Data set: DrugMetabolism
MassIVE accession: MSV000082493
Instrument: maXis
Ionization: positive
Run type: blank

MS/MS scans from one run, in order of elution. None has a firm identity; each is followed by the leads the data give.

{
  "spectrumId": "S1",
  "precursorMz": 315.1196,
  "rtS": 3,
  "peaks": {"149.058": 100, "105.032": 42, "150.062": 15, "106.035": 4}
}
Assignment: [M+H]+ of C18H18O5, probably Diethylene glycol dibenzoate, O=C(OCCOCCOC(=O)c1ccccc1)c1ccccc1. A better scan would help confirm this.
Peak assignments: 149.058 C9H9O2+ (*CCOC(=O)c1ccccc1) | 105.032 C7H5O+ benzoyl
Candidates for C18H18O5 [M+H]+, with the chance of each: Diethylene glycol dibenzoate, O=C(OCCOCCOC(=O)c1ccccc1)c1ccccc1, p=80% | none of these, p=20%

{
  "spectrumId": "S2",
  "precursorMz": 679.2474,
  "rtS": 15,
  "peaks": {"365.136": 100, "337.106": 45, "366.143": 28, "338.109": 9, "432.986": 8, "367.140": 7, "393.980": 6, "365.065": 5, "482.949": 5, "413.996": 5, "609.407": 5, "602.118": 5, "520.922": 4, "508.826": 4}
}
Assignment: No confident match or formula.

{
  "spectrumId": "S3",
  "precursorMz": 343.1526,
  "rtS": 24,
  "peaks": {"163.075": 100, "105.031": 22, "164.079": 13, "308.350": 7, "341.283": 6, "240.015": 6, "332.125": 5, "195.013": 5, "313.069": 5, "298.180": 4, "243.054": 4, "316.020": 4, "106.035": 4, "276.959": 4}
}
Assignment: [M+H]+ of C20H22O5; a weak lead is Di(propylene glycol) dibenzoate, CC(COCC(C)OC(=O)c1ccccc1)OC(=O)c1ccccc1 or something close to it. A better scan would help confirm this.
Peak assignments: 163.075 C10H11O2+
Candidates for C20H22O5 [M+H]+, with the chance of each: Di(propylene glycol) dibenzoate, CC(COCC(C)OC(=O)c1ccccc1)OC(=O)c1ccccc1, p=31% | 2-(2-benzoyloxypropoxy)propyl benzoate, CC(COC(=O)c1ccccc1)OCC(C)OC(=O)c1ccccc1, p=4% | none of these, p=65%

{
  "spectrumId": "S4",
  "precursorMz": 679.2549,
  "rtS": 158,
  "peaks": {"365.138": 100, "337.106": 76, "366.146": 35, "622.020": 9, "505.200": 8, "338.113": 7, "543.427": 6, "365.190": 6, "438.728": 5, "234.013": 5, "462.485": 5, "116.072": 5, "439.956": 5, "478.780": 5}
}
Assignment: Ion formula probably C38H40NaO10+. This ion alone may not settle the call.

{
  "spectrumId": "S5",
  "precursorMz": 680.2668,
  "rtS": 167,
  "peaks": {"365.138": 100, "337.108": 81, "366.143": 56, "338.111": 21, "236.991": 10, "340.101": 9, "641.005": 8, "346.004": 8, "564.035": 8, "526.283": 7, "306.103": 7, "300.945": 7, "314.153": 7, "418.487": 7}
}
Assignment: Tentative formulas, best first: C34H43NNaO12+, score 0.09.

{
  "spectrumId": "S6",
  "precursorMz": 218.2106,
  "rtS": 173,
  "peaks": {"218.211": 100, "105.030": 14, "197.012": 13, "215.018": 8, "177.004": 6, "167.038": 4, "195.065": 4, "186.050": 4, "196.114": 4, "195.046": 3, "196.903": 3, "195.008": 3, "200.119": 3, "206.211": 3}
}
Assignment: Ion formula probably C12H28NO2+. A better scan would help confirm this.

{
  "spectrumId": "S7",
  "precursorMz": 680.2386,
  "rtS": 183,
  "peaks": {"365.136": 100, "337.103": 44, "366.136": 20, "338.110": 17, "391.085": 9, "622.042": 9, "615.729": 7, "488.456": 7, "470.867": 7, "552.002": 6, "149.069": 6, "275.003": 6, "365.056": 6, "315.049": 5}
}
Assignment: Tentative formulas, best first: C28H42NO18+, score 0.32.

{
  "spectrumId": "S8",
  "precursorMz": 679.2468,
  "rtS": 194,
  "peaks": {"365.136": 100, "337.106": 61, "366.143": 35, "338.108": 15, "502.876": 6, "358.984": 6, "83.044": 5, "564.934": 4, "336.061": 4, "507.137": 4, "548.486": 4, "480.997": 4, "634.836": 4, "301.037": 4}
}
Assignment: Tentative formulas, best first: C29H43O18+, score 0.29; C33H40N2NaO12+, score 0.10.

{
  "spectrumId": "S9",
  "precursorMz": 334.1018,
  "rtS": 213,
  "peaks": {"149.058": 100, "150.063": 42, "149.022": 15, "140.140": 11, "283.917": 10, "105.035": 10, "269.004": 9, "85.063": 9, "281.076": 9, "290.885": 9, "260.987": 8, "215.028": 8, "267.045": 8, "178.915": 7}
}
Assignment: Tentative formulas, best first: C15H16N3O6+, score 0.22.

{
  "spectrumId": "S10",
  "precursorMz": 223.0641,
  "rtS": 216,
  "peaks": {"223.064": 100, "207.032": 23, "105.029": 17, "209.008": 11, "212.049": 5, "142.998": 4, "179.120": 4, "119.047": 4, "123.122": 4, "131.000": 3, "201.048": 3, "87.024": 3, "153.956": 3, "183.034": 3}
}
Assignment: Reads as siloxane background ion. A better scan would help confirm this.

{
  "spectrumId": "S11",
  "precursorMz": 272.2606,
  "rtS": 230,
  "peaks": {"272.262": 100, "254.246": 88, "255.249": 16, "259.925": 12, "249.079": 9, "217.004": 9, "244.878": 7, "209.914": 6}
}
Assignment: Tentative formulas, best first: C16H34NO2+, score 0.30.

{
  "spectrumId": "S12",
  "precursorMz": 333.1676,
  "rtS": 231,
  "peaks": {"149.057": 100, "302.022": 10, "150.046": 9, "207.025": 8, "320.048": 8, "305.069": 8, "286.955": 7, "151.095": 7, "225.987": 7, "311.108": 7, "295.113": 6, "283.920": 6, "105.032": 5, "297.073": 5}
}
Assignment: Ion formula probably C17H26NaO5+. This ion alone may not settle the call.
Peak assignments: 207.025 C8H8NaO5+ | 151.095 C6H15O4+

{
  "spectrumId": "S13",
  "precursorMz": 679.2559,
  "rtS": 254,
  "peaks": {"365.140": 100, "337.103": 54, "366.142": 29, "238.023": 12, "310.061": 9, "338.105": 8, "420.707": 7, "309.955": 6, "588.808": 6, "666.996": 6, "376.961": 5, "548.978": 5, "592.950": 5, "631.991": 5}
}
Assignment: Tentative formulas, best first: C33H43O15+, score 0.21; C26H48O18P+, score 0.09.

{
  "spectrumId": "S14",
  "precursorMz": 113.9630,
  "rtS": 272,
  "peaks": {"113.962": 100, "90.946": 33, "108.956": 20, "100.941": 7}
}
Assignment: Reads as inorganic or metal-containing ion.

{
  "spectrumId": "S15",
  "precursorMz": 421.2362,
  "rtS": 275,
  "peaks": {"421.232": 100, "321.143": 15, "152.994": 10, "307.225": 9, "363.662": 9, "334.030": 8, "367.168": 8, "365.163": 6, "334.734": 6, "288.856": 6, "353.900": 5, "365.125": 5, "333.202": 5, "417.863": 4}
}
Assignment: Ion formula probably C18H39NaO7P+. A better scan would help confirm this.

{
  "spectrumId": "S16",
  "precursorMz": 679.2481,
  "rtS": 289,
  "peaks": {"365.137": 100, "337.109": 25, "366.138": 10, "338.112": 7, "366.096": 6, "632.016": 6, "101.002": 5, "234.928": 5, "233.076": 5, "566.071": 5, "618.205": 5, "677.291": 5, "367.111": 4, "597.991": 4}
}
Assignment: No confident match or formula.

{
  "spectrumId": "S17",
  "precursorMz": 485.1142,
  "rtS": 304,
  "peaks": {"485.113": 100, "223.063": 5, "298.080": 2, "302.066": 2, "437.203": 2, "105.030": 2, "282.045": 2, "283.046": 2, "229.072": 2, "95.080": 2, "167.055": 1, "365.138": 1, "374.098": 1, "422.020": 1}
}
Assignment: Ion formula probably C23H21F3N2NaO3S+. This ion alone may not settle the call.

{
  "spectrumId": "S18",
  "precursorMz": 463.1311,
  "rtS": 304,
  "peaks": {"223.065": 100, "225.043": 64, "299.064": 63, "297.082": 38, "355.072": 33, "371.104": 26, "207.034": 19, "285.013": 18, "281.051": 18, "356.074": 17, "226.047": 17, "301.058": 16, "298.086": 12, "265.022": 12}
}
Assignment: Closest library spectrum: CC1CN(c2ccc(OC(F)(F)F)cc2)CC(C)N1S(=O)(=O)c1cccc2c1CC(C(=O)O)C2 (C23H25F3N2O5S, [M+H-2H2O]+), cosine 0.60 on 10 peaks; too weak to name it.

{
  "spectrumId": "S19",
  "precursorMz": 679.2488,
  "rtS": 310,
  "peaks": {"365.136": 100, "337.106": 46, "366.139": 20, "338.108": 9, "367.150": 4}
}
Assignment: Tentative formulas, best first: C29H43O18+, score 0.08.

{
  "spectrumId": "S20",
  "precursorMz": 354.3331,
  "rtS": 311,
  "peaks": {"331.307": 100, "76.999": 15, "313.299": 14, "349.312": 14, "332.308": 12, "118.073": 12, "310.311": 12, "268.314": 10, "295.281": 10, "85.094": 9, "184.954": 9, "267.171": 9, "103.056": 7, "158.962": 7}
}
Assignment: Ion formula probably C22H44NO2+. A better scan would help confirm this. Some main peaks are unassigned, so the spectrum may be mixed.

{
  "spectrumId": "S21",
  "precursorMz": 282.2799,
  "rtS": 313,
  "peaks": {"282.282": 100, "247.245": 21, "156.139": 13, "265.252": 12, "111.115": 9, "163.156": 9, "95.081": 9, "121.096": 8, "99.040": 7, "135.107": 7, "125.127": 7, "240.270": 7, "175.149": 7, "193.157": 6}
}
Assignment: Precursor loses NH3 to 265.252, C2H2O to 240.270.

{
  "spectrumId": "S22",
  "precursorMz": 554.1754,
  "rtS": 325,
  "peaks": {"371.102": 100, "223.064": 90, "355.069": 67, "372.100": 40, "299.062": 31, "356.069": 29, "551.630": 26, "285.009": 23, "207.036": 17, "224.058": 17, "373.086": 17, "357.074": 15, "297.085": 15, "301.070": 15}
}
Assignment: Reads as siloxane background ion.

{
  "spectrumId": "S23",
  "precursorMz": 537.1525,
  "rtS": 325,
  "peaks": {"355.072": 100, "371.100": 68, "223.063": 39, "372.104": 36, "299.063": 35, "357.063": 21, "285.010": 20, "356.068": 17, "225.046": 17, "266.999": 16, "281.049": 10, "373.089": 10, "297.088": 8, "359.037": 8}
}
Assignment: Reads as siloxane background ion.

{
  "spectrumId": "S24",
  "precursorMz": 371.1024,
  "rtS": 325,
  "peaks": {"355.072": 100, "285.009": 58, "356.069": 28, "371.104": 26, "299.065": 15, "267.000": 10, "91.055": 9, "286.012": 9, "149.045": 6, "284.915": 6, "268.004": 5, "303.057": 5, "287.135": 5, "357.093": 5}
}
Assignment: Reads as siloxane background ion.

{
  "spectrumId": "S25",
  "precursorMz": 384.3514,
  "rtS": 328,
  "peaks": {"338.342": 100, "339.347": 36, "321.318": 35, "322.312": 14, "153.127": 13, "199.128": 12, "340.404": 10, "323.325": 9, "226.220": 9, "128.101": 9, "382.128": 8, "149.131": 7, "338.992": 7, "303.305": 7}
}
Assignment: Ion formula probably C23H46NO3+. A better scan would help confirm this.
Peak assignments: 338.342 C22H44NO+ (loss of CH2O2) | 322.312 C21H40NO+ (loss of C2H6O2) | 303.305 C22H39+ (loss of CH7NO3) | 153.127 C10H17O+ | 149.131 C11H17+

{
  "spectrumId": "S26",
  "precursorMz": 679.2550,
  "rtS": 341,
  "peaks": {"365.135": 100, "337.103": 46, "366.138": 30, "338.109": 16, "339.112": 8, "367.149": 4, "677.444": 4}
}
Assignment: Tentative formulas, best first: C40H39O10+, score 0.20.

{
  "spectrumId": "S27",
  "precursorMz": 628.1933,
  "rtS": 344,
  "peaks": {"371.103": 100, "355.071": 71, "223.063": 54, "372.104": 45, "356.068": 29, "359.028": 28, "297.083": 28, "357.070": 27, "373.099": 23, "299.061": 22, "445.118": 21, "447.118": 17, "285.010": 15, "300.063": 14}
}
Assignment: No confident match or formula.

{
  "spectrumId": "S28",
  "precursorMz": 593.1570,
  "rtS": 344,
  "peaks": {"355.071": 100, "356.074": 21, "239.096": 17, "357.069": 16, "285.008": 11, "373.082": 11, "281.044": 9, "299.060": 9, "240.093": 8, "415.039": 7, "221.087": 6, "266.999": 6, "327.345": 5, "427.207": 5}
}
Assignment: Reads as siloxane background ion. A better scan would help confirm this.

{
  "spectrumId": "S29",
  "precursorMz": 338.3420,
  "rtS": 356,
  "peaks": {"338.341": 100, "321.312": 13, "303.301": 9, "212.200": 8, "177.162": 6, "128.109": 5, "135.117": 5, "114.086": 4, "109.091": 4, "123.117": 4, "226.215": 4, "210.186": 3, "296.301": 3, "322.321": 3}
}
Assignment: A weak lead: FA 22:1 amide, C22H43NO, [M+H]+.
Peak assignments: 338.341 C22H44NO+ (precursor) | 321.312 C22H41O+ (loss of NH3) | 303.301 C22H39+ (loss of H2O + NH3) | 226.215 C14H28NO+ | 212.200 C13H26NO+ | 210.186 C13H24NO+ | 177.162 C13H21+ | 135.117 C10H15+ | 123.117 C9H15+
